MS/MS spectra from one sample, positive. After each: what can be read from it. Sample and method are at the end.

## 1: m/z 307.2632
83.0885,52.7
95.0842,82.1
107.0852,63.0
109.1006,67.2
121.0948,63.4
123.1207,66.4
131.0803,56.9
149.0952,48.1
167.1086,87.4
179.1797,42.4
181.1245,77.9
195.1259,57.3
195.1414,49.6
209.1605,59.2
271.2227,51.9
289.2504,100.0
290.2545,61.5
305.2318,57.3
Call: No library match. No confident formula. By mass alone: 107.0852 C8H11+. Elutes at 7.7 min.

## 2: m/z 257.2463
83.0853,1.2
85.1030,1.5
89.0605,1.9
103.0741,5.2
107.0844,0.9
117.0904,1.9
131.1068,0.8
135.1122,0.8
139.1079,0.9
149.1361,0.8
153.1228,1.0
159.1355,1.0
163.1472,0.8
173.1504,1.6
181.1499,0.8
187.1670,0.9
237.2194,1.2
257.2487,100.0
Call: Tentatively Methyl pentadecanoate, CCCCCCCCCCCCCCC(=O)OC or a related isomer (C16H32O2, [M+H]+). Elutes at 7.7 min.

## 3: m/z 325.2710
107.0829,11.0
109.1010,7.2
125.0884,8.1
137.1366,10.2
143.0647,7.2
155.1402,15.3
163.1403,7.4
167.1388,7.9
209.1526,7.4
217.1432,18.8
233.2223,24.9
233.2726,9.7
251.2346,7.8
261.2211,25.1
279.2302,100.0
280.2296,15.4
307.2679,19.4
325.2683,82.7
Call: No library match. Ranked ion formulas (unconfirmed): C20H37O3+ 0.13. Losses from the precursor: C2H6O to 279.2302. By mass alone: 109.1010 C8H13+. Elutes at 7.7 min.

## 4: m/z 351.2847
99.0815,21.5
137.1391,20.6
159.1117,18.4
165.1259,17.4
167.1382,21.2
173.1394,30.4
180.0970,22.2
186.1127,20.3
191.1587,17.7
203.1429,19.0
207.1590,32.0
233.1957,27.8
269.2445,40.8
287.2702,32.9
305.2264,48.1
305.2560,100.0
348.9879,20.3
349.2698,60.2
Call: The ion is C20H40NaO3+. Another ion of the same compound would help confirm this. Elutes at 7.7 min.

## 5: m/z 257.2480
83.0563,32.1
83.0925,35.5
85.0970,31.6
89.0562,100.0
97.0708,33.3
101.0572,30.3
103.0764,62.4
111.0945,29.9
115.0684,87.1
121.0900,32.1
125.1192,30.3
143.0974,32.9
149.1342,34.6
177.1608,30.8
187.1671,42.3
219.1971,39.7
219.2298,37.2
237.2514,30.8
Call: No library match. No confident formula. By mass alone: 103.0764 C5H11O2+. Elutes at 7.6 min.

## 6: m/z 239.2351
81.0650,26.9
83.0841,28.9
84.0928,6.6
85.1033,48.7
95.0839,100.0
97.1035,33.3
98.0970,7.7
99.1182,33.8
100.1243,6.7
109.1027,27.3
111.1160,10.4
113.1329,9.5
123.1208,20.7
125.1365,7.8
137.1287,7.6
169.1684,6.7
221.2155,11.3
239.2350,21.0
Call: The ion is C16H31O+. A better scan would help confirm this. Some main peaks are unassigned, so the spectrum may be mixed. Elutes at 7.7 min.

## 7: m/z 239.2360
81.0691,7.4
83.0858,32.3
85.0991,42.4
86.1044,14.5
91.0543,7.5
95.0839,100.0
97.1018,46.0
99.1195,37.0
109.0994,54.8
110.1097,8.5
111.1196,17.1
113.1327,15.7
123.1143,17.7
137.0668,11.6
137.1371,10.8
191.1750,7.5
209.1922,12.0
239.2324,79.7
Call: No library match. No confident formula. By mass alone: 113.1327 C8H17+, 97.1018 C7H13+, 83.0858 C6H11+. Elutes at 7.7 min.

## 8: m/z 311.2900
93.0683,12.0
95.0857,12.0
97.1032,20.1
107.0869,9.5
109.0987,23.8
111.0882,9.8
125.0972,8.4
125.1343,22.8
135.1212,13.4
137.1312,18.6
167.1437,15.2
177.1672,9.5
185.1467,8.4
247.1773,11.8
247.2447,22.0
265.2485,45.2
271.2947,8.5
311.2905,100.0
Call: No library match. No confident formula. Losses from the precursor: C2H6O to 265.2485. By mass alone: 95.0857 C7H11+. Elutes at 7.7 min.

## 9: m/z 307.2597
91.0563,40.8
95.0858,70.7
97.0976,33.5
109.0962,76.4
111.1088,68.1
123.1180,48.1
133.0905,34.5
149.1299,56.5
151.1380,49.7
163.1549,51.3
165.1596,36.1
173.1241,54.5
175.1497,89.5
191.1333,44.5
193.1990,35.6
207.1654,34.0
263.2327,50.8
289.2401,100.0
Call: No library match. No confident formula. By mass alone: 95.0858 C7H11+. Elutes at 7.6 min.

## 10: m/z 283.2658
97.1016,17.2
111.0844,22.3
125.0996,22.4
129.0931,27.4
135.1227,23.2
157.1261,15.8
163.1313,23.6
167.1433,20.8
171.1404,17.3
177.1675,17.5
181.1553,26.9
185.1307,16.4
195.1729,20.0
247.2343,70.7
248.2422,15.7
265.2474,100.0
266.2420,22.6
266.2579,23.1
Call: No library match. No confident formula. By mass alone: 97.1016 C7H13+. Elutes at 7.8 min.

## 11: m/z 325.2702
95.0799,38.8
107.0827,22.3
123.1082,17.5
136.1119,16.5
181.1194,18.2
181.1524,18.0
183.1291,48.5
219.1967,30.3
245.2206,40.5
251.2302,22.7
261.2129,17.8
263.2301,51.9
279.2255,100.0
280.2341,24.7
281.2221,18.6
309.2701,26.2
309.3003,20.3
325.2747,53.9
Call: The ion is C20H37O3+. A better scan would help confirm this. Some main peaks are unassigned, so the spectrum may be mixed. Elutes at 7.6 min.

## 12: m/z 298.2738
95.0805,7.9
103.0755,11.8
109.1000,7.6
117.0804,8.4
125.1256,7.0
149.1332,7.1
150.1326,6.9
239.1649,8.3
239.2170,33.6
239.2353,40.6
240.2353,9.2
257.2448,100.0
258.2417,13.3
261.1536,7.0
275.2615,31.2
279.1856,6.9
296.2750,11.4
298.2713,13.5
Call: The ion is C18H36NO2+. Some main peaks are unassigned, so the spectrum may be mixed. Elutes at 7.7 min.

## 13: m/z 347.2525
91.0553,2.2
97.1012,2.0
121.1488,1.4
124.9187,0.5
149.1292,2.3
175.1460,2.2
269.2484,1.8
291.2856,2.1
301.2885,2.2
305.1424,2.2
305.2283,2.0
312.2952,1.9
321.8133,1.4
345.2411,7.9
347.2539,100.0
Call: Best ion formula, uncertain: C20H36NaO3+. Another ion of the same compound would help confirm this. Elutes at 7.6 min.

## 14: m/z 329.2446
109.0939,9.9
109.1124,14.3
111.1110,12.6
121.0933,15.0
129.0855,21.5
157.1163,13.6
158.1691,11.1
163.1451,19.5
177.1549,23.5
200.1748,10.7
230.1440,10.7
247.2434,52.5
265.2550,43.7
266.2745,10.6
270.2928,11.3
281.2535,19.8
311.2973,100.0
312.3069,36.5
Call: The ion is C20H34NaO2+. Another ion of the same compound would help confirm this. Some main peaks are unassigned, so the spectrum may be mixed. Elutes at 7.7 min.

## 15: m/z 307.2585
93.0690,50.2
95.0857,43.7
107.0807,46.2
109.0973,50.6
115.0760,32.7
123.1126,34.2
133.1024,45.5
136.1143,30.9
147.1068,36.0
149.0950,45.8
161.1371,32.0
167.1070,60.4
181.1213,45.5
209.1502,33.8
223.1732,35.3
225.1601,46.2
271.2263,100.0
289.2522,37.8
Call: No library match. No confident formula. By mass alone: 107.0807 C3H11N2O2+, 95.0857 C7H11+. Elutes at 7.7 min.

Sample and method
Source: Homo sapiens
Instrument: maXis
Preparation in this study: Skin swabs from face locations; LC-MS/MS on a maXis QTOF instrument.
Run details: treatment: Colgate facial cleanser; material: facial skin swab; time: day 14, 84 hours after use
Study: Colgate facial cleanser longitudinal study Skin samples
Keywords: Facial cleanser, skin, temporal
Accession: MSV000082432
